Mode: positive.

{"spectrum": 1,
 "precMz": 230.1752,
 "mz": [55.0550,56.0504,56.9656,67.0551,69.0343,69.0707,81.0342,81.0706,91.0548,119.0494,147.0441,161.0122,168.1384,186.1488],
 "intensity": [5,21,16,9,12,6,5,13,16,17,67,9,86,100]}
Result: C12H24NO3+; most likely C12H23NO3 as [M+H]+. No structure assigned. Collision energy 27.5.
Peak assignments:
  m/z 186.1488 C10H20NO2+ loss of C2H4O
  m/z 168.1384 C10H18NO+ loss of C2H6O2
  m/z 119.0494 C8H7O+
  m/z 91.0548 C7H7+
  m/z 81.0706 C6H9+
  m/z 81.0342 C5H5O+
  m/z 69.0707 C5H9+
  m/z 69.0343 C4H5O+
  m/z 67.0551 C5H7+
  m/z 56.0504 C3H6N+
  m/z 55.0550 C4H7+

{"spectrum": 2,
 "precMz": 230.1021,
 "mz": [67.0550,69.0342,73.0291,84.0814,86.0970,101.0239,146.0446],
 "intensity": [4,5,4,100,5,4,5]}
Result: C10H16NO5+; most likely C10H15NO5 as [M+H]+. No structure assigned. Collision energy 27.5.
Peak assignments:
  m/z 146.0446 C5H8NO4+ loss of C5H8O
  m/z 101.0239 C4H5O3+
  m/z 86.0970 C5H12N+
  m/z 84.0814 C5H10N+
  m/z 73.0291 C3H5O2+
  m/z 69.0342 C4H5O+
  m/z 67.0550 C5H7+

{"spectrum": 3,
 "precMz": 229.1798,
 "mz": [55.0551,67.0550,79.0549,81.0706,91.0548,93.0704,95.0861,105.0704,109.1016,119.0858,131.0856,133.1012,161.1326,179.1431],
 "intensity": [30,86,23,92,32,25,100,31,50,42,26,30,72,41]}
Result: C13H25O3+; most likely C13H24O3 as [M+H]+. No structure assigned. Collision energy 27.5.
Peak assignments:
  m/z 179.1431 C12H19O+ loss of CH6O2
  m/z 161.1326 C12H17+ loss of CH8O3
  m/z 133.1012 C10H13+ loss of C3H12O3
  m/z 131.0856 C10H11+ loss of C3H14O3
  m/z 119.0858 C9H11+
  m/z 109.1016 C8H13+
  m/z 105.0704 C8H9+
  m/z 95.0861 C7H11+
  m/z 93.0704 C7H9+
  m/z 91.0548 C7H7+
  m/z 81.0706 C6H9+
  m/z 79.0549 C6H7+
  m/z 67.0550 C5H7+
  m/z 55.0551 C4H7+

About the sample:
Organism listed for the study: Hemerocallis fulva
Acquired on: Q Exactive
Data set: Reference metabolome of Hemerocallis fulva, several tissues, redundant spectra removed
